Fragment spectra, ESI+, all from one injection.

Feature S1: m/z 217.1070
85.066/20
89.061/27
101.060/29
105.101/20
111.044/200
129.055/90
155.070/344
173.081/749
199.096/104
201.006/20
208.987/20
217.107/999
Ion formula probably C10H17O5+. This scan alone may not settle the call. Estimated probability 0.76. tR 985 s.
Peak assignments: 217.107: precursor; 199.096: C10H15O4+ (loss of H2O); 173.081: C8H13O4+ (loss of C2H4O); 155.070: C8H11O3+ (loss of C2H6O2); 129.055: C6H9O3+ (loss of C4H8O2); 111.044: C6H7O2+
Candidates for C10H16O5 [M+H]+, with the chance of each: Lactone G (AA-DEG), O=C1CCCCC(=O)OCCOCCO1 (45%); something else (55%)

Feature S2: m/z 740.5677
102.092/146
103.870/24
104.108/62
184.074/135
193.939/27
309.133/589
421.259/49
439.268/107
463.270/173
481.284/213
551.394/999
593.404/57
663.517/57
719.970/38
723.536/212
By mass alone: 104.108 C5H14NO+, 102.092 C5H12NO+. No confident formula. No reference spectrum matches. tR 987 s.

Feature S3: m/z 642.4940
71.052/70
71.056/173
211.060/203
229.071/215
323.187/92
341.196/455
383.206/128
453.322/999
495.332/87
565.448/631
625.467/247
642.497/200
Ion formula probably C36H68NO8+. This scan alone may not settle the call. Estimated probability 0.71. tR 989 s.
Peak assignments: 642.497: precursor; 625.467: C36H65O8+ (loss of NH3); 565.448: C34H61O6+ (loss of C2H7NO2); 453.322: C26H45O6+; 341.196: C18H29O6+; 323.187: C18H27O5+; 229.071: C10H13O6+; 211.060: C10H11O5+

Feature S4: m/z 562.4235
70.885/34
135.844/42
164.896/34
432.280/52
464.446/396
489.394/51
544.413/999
Ion formula probably C30H61NO6P+. This scan alone may not settle the call. Estimated probability 0.75. tR 990 s.
Peak assignments: 544.413: C30H59NO5P+ (loss of H2O); 464.446: C30H58NO2+ (loss of H3PO4)

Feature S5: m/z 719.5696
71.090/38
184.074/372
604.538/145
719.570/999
Ion formula probably C39H80N2O7P+. This scan alone may not settle the call. Estimated probability 0.70. tR 991 s.

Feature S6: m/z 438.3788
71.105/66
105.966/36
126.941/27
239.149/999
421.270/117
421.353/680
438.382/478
Ion formula probably C23H52NO6+. This scan alone may not settle the call. Estimated probability 0.62. tR 992 s.
Peak assignments: 438.382: precursor; 421.353: C23H49O6+ (loss of NH3); 239.149: C10H23O6+
Candidates for C23H48O6 [M+NH4]+, with the chance of each: 2-[2-[2-[2-(2-tridecoxyethoxy)ethoxy]ethoxy]ethoxy]ethanol, CCCCCCCCCCCCCOCCOCCOCCOCCOCCO (8%); CCCCCCCCCCCC(C)OCCOCCOCCOCCOCCO (in silico) (3%); something else (89%)

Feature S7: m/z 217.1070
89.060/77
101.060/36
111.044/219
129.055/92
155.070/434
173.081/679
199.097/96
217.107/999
[M+H]+ of C10H16O5; best candidate, uncertain: Lactone G (AA-DEG), O=C1CCCCC(=O)OCCOCCO1. This scan alone may not settle the call. Estimated probability 0.50. tR 997 s.
Peak assignments: 217.107: precursor; 199.097: C10H15O4+ (loss of H2O); 173.081: C8H13O4+ (loss of C2H4O); 155.070: C8H11O3+ (loss of C2H6O2); 129.055: C6H9O3+ (loss of C4H8O2); 111.044: C6H7O2+; 101.060: C5H9O2+; 89.060: C4H9O2+
Candidates for C10H16O5 [M+H]+, with the chance of each: Lactone G (AA-DEG), O=C1CCCCC(=O)OCCOCCO1 (50%); something else (50%)

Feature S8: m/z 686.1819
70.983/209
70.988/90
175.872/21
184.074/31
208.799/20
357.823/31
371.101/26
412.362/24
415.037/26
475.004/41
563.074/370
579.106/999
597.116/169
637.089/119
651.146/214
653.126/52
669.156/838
Likely siloxane background ion. This scan alone may not settle the call. Estimated probability 0.81. tR 997 s.

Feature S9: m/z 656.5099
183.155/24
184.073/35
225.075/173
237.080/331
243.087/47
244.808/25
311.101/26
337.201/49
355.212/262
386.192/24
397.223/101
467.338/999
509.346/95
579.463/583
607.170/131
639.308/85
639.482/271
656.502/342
Ion formula probably C37H70NO8+. This scan alone may not settle the call. Estimated probability 0.73. tR 999 s.
Peak assignments: 639.482: C37H67O8+ (loss of NH3); 579.463: C35H63O6+ (loss of C2H7NO2); 467.338: C27H47O6+; 355.212: C19H31O6+; 337.201: C19H29O5+; 243.087: C11H15O6+; 225.075: C11H13O5+

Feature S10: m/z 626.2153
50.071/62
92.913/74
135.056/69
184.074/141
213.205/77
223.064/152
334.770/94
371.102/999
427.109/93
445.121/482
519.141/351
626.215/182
Likely siloxane background ion. This scan alone may not settle the call. Estimated probability 0.86. tR 1001 s.

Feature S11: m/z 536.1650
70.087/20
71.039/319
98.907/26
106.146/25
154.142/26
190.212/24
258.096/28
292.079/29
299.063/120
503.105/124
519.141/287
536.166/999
Likely siloxane background ion. This scan alone may not settle the call. Estimated probability 0.88. tR 1004 s.

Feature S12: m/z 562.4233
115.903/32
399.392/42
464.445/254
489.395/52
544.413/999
Precursor loses H3PO4 to 464.445. Formula candidates: C30H61NO6P+ 0.55. Top candidate: [M+H]+ of C30H60NO6P. Assuming C30H61NO6P+: fragments: 544.413 C30H59NO5P+, 464.445 C30H58NO2+. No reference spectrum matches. tR 1004 s.

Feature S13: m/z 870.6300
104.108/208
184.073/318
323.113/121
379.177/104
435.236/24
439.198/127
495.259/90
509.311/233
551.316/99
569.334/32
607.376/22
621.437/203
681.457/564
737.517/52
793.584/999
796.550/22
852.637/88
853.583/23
Ion formula probably C48H89NO10P+. This scan alone may not settle the call. tR 1008 s.

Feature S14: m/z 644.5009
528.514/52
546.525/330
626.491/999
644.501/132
Likely the lipid CerP 36:2;O2 (C36H70NO6P, [M+H]+). This scan alone may not settle the call. Estimated probability 0.74. tR 1011 s.
Peak assignments: 644.501: precursor; 626.491: C36H69NO5P+ (loss of H2O); 546.525: C36H68NO2+ (loss of H3PO4)

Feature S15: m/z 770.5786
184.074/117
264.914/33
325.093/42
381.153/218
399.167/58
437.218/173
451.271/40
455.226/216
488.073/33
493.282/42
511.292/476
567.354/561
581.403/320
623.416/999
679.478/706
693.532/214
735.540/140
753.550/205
Precursor loses NH3 to 753.550, H2O + NH3 to 735.540. No confident formula. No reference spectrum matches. tR 1013 s.

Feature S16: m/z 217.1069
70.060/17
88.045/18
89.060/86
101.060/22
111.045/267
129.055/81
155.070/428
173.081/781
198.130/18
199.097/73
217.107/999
[M+H]+ of C10H16O5; a weak lead is Lactone G (AA-DEG), O=C1CCCCC(=O)OCCOCCO1 or something close to it. Estimated probability 0.64. tR 1019 s.
Peak assignments: 217.107: precursor; 199.097: C10H15O4+ (loss of H2O); 173.081: C8H13O4+ (loss of C2H4O); 155.070: C8H11O3+ (loss of C2H6O2); 129.055: C6H9O3+ (loss of C4H8O2); 111.045: C6H7O2+; 89.060: C4H9O2+
Candidates, with the chance of each: Lactone G (AA-DEG), O=C1CCCCC(=O)OCCOCCO1 as [M+H]+ (32%); bis(2-hydroxyethyl) hexanedioate, O=C(CCCCC(=O)OCCO)OCCO as [M+H-H2O]+ (7%); 6-[2-(2-hydroxyethoxy)ethoxy]-6-oxohexanoic acid, O=C(O)CCCCC(=O)OCCOCCO as [M+H-H2O]+ (6%); something else (55%)

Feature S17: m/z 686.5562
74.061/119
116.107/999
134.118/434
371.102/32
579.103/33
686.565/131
By mass alone: 134.118 C6H16NO2+, 116.107 C6H14NO+, 74.061 C3H8NO+. No confident formula. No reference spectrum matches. tR 1022 s.

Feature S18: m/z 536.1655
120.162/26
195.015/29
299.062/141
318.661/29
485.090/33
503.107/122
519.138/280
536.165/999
Likely siloxane background ion. This scan alone may not settle the call. Estimated probability 0.92. tR 1025 s.

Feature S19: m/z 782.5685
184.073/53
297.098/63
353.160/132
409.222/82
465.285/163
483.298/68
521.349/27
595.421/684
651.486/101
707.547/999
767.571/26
Ion formula probably C42H82NNaO8P+. This ion alone may not settle the call. tR 1039 s.

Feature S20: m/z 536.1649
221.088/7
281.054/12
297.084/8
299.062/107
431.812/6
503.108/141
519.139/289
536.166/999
Likely siloxane background ion. This scan alone may not settle the call. Estimated probability 0.82. tR 1043 s.

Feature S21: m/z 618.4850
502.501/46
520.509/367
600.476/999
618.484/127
A weak lead: CerP 34:1;O2, C34H68NO6P, [M+H]+. This scan alone may not settle the call. Estimated probability 0.50. tR 1045 s.
Peak assignments: 618.484: precursor; 600.476: C34H67NO5P+ (loss of H2O); 520.509: C34H66NO2+ (loss of H3PO4)

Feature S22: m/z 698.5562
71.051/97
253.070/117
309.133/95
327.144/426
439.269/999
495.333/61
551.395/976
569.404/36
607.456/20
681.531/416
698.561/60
Ion formula probably C40H76NO8+. This scan alone may not settle the call. Much of the strong signal is not assigned to this ion. tR 1049 s.

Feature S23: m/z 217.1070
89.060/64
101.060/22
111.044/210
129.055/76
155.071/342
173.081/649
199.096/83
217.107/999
[M+H]+ of C10H16O5; a weak lead is Lactone G (AA-DEG), O=C1CCCCC(=O)OCCOCCO1 or something close to it. Estimated probability 0.64. tR 1055 s.
Peak assignments: 217.107: precursor; 199.096: C10H15O4+ (loss of H2O); 173.081: C8H13O4+ (loss of C2H4O); 155.071: C8H11O3+ (loss of C2H6O2); 129.055: C6H9O3+ (loss of C4H8O2); 111.044: C6H7O2+; 89.060: C4H9O2+
Candidates, with the chance of each: Lactone G (AA-DEG), O=C1CCCCC(=O)OCCOCCO1 as [M+H]+ (32%); bis(2-hydroxyethyl) hexanedioate, O=C(CCCCC(=O)OCCO)OCCO as [M+H-H2O]+ (7%); 6-[2-(2-hydroxyethoxy)ethoxy]-6-oxohexanoic acid, O=C(O)CCCCC(=O)OCCOCCO as [M+H-H2O]+ (6%); something else (55%)

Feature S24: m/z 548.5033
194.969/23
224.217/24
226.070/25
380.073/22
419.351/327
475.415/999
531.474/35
[M+NH4]+ of C35H62O3; probably Irganox 1076, CCCCCCCCCCCCCCCCCCOC(=O)CCc1cc(C(C)(C)C)c(O)c(C(C)(C)C)c1 or a near isomer. Likely class: Fatty Acyls. Estimated probability 0.73. tR 1063 s.
Peak assignments: 475.415: C31H55O3+ (loss of C4H11N); 419.351: C27H47O3+
Candidates for C35H62O3 [M+NH4]+, with the chance of each: Irganox 1076, CCCCCCCCCCCCCCCCCCOC(=O)CCc1cc(C(C)(C)C)c(O)c(C(C)(C)C)c1 (73%); octadecyl 3-(2,3-ditert-butyl-4-hydroxyphenyl)propanoate, CCCCCCCCCCCCCCCCCCOC(=O)CCc1ccc(O)c(C(C)(C)C)c1C(C)(C)C (3%); something else (24%)

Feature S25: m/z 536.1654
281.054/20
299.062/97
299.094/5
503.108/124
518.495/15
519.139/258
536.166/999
Likely siloxane background ion. This scan alone may not settle the call. Estimated probability 0.86. tR 1065 s.

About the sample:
Mass spectrometer: Q Exactive
Preparation in this study: Mouse whole brain chloroform lipid extract diluted 3x; reverse phase LC, Q Exactive, positive electrospray, MS/MS with inclusion list at several collision energies.
Run type: standard
Material: lipid standard mix
Data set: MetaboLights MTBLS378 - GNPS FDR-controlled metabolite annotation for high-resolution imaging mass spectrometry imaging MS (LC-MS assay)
